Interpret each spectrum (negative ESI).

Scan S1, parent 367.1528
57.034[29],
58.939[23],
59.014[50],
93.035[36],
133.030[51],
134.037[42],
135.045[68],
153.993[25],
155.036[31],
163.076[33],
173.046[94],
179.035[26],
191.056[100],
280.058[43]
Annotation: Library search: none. Ranked ion formulas (unconfirmed): C15H28O8P-, score 0.78. Under C15H28O8P-: fragments: 179.035 C9H7O4-, 173.046 C7H9O5-, 163.076 C10H11O2-, 155.036 C7H7O4-, 135.045 C8H7O2-, 133.030 C8H5O2-, 93.035 C6H5O-, 59.014 C2H3O2-, 57.034 C3H5O-. Energy setting: 27.5.

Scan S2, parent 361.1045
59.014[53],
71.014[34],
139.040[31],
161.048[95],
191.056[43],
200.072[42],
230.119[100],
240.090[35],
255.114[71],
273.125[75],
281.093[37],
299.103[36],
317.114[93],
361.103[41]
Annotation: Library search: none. Ranked ion formulas (unconfirmed): C17H17N2O7-, score 0.67. The first would be C17H18N2O7 as [M-H]-. Under C17H17N2O7-: fragment formulas: 317.114 C16H17N2O5-, 299.103 C16H15N2O4-, 281.093 C16H13N2O3-, 273.125 C15H17N2O3-, 255.114 C15H15N2O2-, 230.119 C14H16NO2-, 200.072 C12H10NO2-, 191.056 C7H11O6-, 139.040 C7H7O3-, 71.014 C3H3O2-, 59.014 C2H3O2-. Energy setting: 27.5.

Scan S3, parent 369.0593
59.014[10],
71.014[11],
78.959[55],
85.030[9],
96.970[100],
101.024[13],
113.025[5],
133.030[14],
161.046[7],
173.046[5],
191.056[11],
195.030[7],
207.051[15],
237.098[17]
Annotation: Best ion formula, uncertain: C12H18O11P-. (p = 0.63). Energy setting: 27.5.
Fragment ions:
- 59.014 C2H3O2-
- 71.014 C3H3O2-
- 78.959 O3P-
- 85.030 C4H5O2-
- 96.970 H2O4P-
- 101.024 C4H5O3-
- 113.025 C5H5O3-
- 133.030 C8H5O2-
- 161.046 C6H9O5-
- 173.046 C7H9O5- loss of C5H9O6P
- 191.056 C7H11O6- loss of C5H7O5P
- 195.030 C9H7O5- loss of C3H11O6P
- 207.051 C7H11O7- loss of C5H7O4P
- 237.098 C9H17O7- loss of C3HO4P

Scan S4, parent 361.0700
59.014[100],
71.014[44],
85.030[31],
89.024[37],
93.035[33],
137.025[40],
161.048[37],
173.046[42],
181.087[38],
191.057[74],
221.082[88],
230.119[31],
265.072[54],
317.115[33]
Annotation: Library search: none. Ranked ion formulas (unconfirmed): C14H18O9P-, score 0.46. By mass alone: 173.046 C7H9O5-, 93.035 C6H5O-, 89.024 C3H5O3-, 85.030 C4H5O2-, 71.014 C3H3O2-, 59.014 C2H3O2-. Energy setting: 27.5.

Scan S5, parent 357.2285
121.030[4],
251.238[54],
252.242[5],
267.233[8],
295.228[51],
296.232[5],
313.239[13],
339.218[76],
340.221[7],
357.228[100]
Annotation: Tentatively the lipid FA 19:2;O4 (C19H34O6, [M-H]-). (p = 0.61). Energy setting: 27.5.
Fragment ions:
- 121.030 C7H5O2-
- 251.238 C17H31O- loss of C2H2O5
- 267.233 C17H31O2- loss of C2H2O4
- 295.228 C18H31O3- loss of CH2O3
- 313.239 C18H33O4- loss of CO2
- 339.218 C19H31O5- loss of H2O
- 357.228 C19H33O6- (precursor)

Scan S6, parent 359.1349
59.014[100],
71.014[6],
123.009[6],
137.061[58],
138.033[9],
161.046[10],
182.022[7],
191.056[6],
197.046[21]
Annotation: Tentatively OCCc1ccc(OC2OC(CO)C(O)C(O)C2O)cc1 or a related isomer (C14H20O7, [M+CH3COO]-). (p = 0.66). Energy setting: 27.5.
Chance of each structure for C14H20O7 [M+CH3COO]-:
- 0.66 OCCc1ccc(OC2OC(CO)C(O)C(O)C2O)cc1
- 0.34 none of these
Fragment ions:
- 59.014 C2H3O2-
- 71.014 C3H3O2-
- 137.061 C8H9O2-
- 161.046 C6H9O5- loss of C10H14O4
- 191.056 C7H11O6- loss of C9H12O3
- 197.046 C9H9O5- loss of C7H14O4

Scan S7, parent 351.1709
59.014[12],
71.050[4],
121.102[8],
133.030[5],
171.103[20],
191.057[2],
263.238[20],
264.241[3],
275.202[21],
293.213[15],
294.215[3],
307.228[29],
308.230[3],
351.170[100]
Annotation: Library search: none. Formula: undetermined. By mass alone: 171.103 C9H15O3-, 121.102 C9H13-, 71.050 C4H7O-, 59.014 C2H3O2-. Energy setting: 27.5.

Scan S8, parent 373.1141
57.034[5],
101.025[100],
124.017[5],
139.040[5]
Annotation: Ion C16H21O10-, likely [M-H]- of C16H22O10; structure open. Class: Organooxygen compounds. (p = 0.78). Energy setting: 27.5.
Chance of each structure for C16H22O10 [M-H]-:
- 0.15 Citrifoside, COC(=O)C1=COC(OC2OC(CO)C(O)C(O)C2O)C2C(O)C=CC12
- 0.05 COC(=O)C1=COC(OC2OC(CO)C(O)C(O)C2O)C2CC(=O)CC12
- 0.80 none of these
Fragment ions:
- 57.034 C3H5O-
- 101.025 C4H5O3-
- 139.040 C7H7O3-

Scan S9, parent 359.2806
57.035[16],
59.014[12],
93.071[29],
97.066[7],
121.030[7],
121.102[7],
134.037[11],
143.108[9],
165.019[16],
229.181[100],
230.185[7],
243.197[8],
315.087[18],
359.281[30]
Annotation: Ion C20H39O5-, likely [M-H]- of C20H40O5; structure open. (p = 0.88). Energy setting: 27.5.
Fragment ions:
- 57.035 C3H5O-
- 59.014 C2H3O2-
- 93.071 C7H9-
- 97.066 C6H9O-
- 121.030 C7H5O2-
- 121.102 C9H13-
- 143.108 C8H15O2-
- 229.181 C13H25O3- loss of C7H14O2
- 243.197 C14H27O3- loss of C6H12O2
- 359.281 C20H39O5- (precursor)

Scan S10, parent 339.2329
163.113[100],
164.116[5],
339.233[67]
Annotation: Likely 2,2`-Methylenebis(6-tert-butyl-p-cresol), Cc1cc(Cc2cc(C)cc(C(C)(C)C)c2O)c(O)c(C(C)(C)C)c1 (C23H32O2, [M-H]-). Class: Benzene and substituted derivatives. (p = 0.88). Energy setting: 27.5.
Chance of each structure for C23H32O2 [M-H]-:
- 0.88 2,2`-Methylenebis(6-tert-butyl-p-cresol), Cc1cc(Cc2cc(C)cc(C(C)(C)C)c2O)c(O)c(C(C)(C)C)c1
- 0.12 none of these
Fragment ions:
- 163.113 C11H15O- (piece *c1cc(C)cc(C(C)(C)C)c1O)
- 339.233 C23H31O2- (precursor)

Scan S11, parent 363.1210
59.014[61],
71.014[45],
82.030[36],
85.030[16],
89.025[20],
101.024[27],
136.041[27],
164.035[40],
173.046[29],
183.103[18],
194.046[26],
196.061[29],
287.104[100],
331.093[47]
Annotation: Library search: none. Formula: undetermined. By mass alone: 173.046 C7H9O5-, 164.035 C8H6NO3-, 101.024 C4H5O3-, 89.025 C3H5O3-, 85.030 C4H5O2-, 82.030 C4H4NO-, 71.014 C3H3O2-, 59.014 C2H3O2-. Energy setting: 27.5.

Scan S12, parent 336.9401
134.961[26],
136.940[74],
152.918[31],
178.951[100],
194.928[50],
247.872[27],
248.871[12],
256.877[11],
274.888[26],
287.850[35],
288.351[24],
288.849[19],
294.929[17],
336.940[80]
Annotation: Reads as inorganic or metal-containing ion. (p = 0.80). Energy setting: 27.5.

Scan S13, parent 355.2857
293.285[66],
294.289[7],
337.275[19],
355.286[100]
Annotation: Tentatively Japanic acid, O=C(O)CCCCCCCCCCCCCCCCCCCC(=O)O or a related isomer (C21H40O4, [M-H]-). Class: Fatty Acyls. (p = 0.51). Energy setting: 27.5.
Chance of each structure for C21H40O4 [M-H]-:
- 0.39 Japanic acid, O=C(O)CCCCCCCCCCCCCCCCCCCC(=O)O
- 0.61 none of these
Fragment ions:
- 293.285 C20H37O- loss of CH2O3
- 337.275 C21H37O3- loss of H2O
- 355.286 C21H39O4- (precursor)

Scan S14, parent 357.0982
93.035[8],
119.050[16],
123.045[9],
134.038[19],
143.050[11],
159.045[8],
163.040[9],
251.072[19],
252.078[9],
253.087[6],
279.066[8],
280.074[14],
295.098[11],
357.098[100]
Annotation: Tentatively COc1cc(C2C(C(=O)O)C(c3ccc(O)cc3)C2C(=O)O)ccc1O or a related isomer (C19H18O7, [M-H]-). (p = 0.51). Energy setting: 27.5.
Chance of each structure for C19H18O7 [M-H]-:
- 0.28 COc1cc(C2C(C(=O)O)C(c3ccc(O)cc3)C2C(=O)O)ccc1O
- 0.19 COc1cc(C2C(C(=O)O)C(C(=O)O)C2c2ccc(O)cc2)ccc1O
- 0.53 none of these
Fragment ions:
- 93.035 C6H5O-
- 119.050 C8H7O-
- 123.045 C7H7O2-
- 134.038 C8H6O2-•
- 143.050 C10H7O-
- 159.045 C10H7O2- loss of C9H10O5
- 163.040 C9H7O3- loss of C10H10O4
- 251.072 C16H11O3- loss of C3H6O4
- 253.087 C16H13O3- loss of C3H4O4
- 280.074 C17H12O4-•
- 295.098 C18H15O4- loss of CH2O3
- 357.098 C19H17O7- (precursor)

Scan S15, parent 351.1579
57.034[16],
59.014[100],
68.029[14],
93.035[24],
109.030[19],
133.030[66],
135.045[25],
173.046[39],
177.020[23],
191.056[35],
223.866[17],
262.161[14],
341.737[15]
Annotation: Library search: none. Ranked ion formulas (unconfirmed): C15H28O7P-, score 0.85. The first would be C15H29O7P as [M-H]-. Under C15H28O7P-: assigned ions: 177.020 C9H5O4-, 135.045 C8H7O2-, 133.030 C8H5O2-, 109.030 C6H5O2-, 93.035 C6H5O-, 59.014 C2H3O2-, 57.034 C3H5O-. Energy setting: 27.5.

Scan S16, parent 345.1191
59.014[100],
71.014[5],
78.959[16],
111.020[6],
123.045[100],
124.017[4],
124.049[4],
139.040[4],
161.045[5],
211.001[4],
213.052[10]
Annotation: Tentatively Gastrodin, OCc1ccc(OC2OC(CO)C(O)C(O)C2O)cc1 or a related isomer (C13H18O7, [M+CH3COO]-). (p = 0.66). Energy setting: 27.5.
Chance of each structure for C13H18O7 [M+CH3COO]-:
- 0.66 Gastrodin, OCc1ccc(OC2OC(CO)C(O)C(O)C2O)cc1
- 0.03 Cc1cc(O)cc(OC2OC(CO)C(O)C(O)C2O)c1
- 0.31 none of these
Fragment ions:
- 59.014 C2H3O2-
- 71.014 C3H3O2-
- 123.045 C7H7O2-
- 139.040 C7H7O3-
- 161.045 C6H9O5- loss of C9H12O4

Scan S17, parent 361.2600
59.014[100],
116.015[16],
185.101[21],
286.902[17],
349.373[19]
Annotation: Best ion formula, uncertain: C19H37O6-. (p = 0.62). Energy setting: 27.5.
Fragment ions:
- 59.014 C2H3O2-

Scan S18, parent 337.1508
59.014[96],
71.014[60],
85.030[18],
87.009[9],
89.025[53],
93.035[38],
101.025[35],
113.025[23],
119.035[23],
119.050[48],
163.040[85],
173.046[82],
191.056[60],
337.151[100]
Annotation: Best ion formula, uncertain: C14H25O9-. (p = 0.89). Energy setting: 27.5.
Fragment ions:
- 59.014 C2H3O2-
- 71.014 C3H3O2-
- 85.030 C4H5O2-
- 87.009 C3H3O3-
- 89.025 C3H5O3-
- 93.035 C6H5O-
- 101.025 C4H5O3-
- 113.025 C5H5O3-
- 119.035 C4H7O4-
- 119.050 C8H7O-
- 163.040 C9H7O3- loss of C5H18O6
- 173.046 C7H9O5- loss of C7H16O4
- 191.056 C7H11O6- loss of C7H14O3
- 337.151 C14H25O9- (precursor)

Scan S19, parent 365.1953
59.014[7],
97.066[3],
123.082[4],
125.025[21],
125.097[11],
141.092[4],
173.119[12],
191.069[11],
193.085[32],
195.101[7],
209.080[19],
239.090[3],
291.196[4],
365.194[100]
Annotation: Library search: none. Formula: undetermined. Precursor loses C2H2O3 to 291.196. By mass alone: 173.119 C9H17O3-, 141.092 C8H13O2-, 125.097 C8H13O-, 125.025 C6H5O3-, 123.082 C8H11O-, 97.066 C6H9O-, 59.014 C2H3O2-. Energy setting: 27.5.

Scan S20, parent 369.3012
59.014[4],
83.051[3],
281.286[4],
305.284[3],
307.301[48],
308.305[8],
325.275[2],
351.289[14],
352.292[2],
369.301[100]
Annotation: Likely Docosanedioate, O=C(O)CCCCCCCCCCCCCCCCCCCCC(=O)O or a close isomer (C22H42O4, [M-H]-). Class: Fatty Acyls. (p = 0.73). Energy setting: 27.5.
Chance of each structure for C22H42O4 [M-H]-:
- 0.73 Docosanedioate, O=C(O)CCCCCCCCCCCCCCCCCCCCC(=O)O
- 0.27 none of these
Fragment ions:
- 59.014 C2H3O2-
- 83.051 C5H7O-
- 281.286 C19H37O- loss of C3H4O3
- 307.301 C21H39O- loss of CH2O3
- 325.275 C20H37O3- loss of C2H4O
- 369.301 C22H41O4- (precursor)

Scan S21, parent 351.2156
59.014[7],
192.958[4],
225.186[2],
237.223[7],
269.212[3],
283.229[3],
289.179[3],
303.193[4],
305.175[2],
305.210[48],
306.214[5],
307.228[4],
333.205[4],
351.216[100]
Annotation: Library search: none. Formula: undetermined. Precursor loses CH2O2 to 305.210. By mass alone: 59.014 C2H3O2-. Energy setting: 27.5.

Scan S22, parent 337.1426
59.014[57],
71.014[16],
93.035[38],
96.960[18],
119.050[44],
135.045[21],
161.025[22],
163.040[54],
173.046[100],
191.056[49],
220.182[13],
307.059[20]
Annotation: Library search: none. Ranked ion formulas (unconfirmed): C14H26O7P-, score 0.71. The first would be C14H27O7P as [M-H]-. Under C14H26O7P-: peaks explained: 163.040 C9H7O3-, 161.025 C9H5O3-, 135.045 C8H7O2-, 119.050 C8H7O-, 93.035 C6H5O-, 71.014 C3H3O2-, 59.014 C2H3O2-. Energy setting: 27.5.

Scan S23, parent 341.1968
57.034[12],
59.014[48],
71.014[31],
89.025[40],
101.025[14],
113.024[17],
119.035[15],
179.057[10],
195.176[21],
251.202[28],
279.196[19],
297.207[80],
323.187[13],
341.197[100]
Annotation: Ion C18H29O6-, likely [M-H]- of C18H30O6; structure open. (p = 0.94). Energy setting: 27.5.
Chance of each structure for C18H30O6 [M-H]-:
- 0.16 2-(1-carboxydodecyl)-5-oxooxolane-2-carboxylic acid, CCCCCCCCCCCC(C(=O)O)C1(C(=O)O)CCC(=O)O1
- 0.05 2-[2,2-bis(carboxymethyl)cyclododecyl]acetic acid, O=C(O)CC1CCCCCCCCCCC1(CC(=O)O)CC(=O)O
- 0.04 2,17-dioxooctadecanedioic acid, O=C(O)C(=O)CCCCCCCCCCCCCCC(=O)C(=O)O
- 0.75 none of these
Fragment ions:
- 57.034 C3H5O-
- 59.014 C2H3O2-
- 71.014 C3H3O2-
- 89.025 C3H5O3-
- 101.025 C4H5O3-
- 113.024 C5H5O3-
- 119.035 C4H7O4-
- 179.057 C6H11O6- loss of C12H18
- 195.176 C13H23O- loss of C5H6O5
- 251.202 C16H27O2- loss of C2H2O4
- 323.187 C18H27O5- loss of H2O
- 341.197 C18H29O6- (precursor)

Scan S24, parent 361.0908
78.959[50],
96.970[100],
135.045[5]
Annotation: Ion C11H22O11P-, likely [M-H]- of C11H23O11P; structure open. (p = 0.71). Energy setting: 27.5.
Fragment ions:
- 78.959 O3P-
- 96.970 H2O4P-
- 135.045 C8H7O2-

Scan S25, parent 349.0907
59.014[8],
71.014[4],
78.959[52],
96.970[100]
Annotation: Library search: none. Ranked ion formulas (unconfirmed): C10H22O11P-, score 0.81. The first would be C10H23O11P as [M-H]-. Under C10H22O11P-: main product ions: 96.970 H2O4P-, 78.959 O3P-, 71.014 C3H3O2-, 59.014 C2H3O2-. Energy setting: 27.5.

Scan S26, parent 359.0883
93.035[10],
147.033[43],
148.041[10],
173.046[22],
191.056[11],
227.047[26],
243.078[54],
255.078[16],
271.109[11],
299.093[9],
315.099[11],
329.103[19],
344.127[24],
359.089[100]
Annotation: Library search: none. Ranked ion formulas (unconfirmed): C17H15N2O7-, score 0.74. The first would be C17H16N2O7 as [M-H]-. Under C17H15N2O7-: fragment formulas: 315.099 C16H15N2O5-, 271.109 C15H15N2O3-, 255.078 C14H11N2O3-, 243.078 C13H11N2O3-, 227.047 C12H7N2O3-, 173.046 C7H9O5-, 148.041 C8H6NO2-, 93.035 C6H5O-. Precursor loses CO2 to 315.099, C5H8O4 to 227.047. Energy setting: 27.5.

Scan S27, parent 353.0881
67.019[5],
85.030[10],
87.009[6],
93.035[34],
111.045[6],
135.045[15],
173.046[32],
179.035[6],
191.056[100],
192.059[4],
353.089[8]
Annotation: Likely Chlorogenic Acid, O=C(C=Cc1ccc(O)c(O)c1)OC1CC(O)(C(=O)O)CC(O)C1O (C16H18O9, [M-H]-). Class: Organooxygen compounds. (p = 0.88). Energy setting: 27.5.
Chance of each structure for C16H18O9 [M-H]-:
- 0.88 Chlorogenic Acid, O=C(C=Cc1ccc(O)c(O)c1)OC1CC(O)(C(=O)O)CC(O)C1O
- 0.12 none of these
Fragment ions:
- 67.019 C4H3O-
- 85.030 C4H5O2-
- 87.009 C3H3O3-
- 93.035 C6H5O-
- 111.045 C6H7O2-
- 135.045 C8H7O2- (piece *C=Cc1ccc(O)c(O)c1)
- 173.046 C7H9O5- (piece *C1CC(O)(C(=O)O)CC(O)C1O)
- 179.035 C9H7O4- caffeate
- 191.056 C7H11O6- quinate
- 353.089 C16H17O9- (precursor)

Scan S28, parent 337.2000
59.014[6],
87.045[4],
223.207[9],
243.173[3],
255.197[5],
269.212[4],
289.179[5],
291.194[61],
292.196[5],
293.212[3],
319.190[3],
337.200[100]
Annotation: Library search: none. Formula: undetermined. Precursor loses CH2O2 to 291.194. By mass alone: 87.045 C4H7O2-, 59.014 C2H3O2-. Energy setting: 27.5.

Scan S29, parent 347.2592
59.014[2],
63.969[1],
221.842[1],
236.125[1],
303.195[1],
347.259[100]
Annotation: Composition C22H35O3-; not identified further. Energy setting: 27.5.

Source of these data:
Study organism: Ilex latifolia
Acquired on: Q Exactive
Dataset: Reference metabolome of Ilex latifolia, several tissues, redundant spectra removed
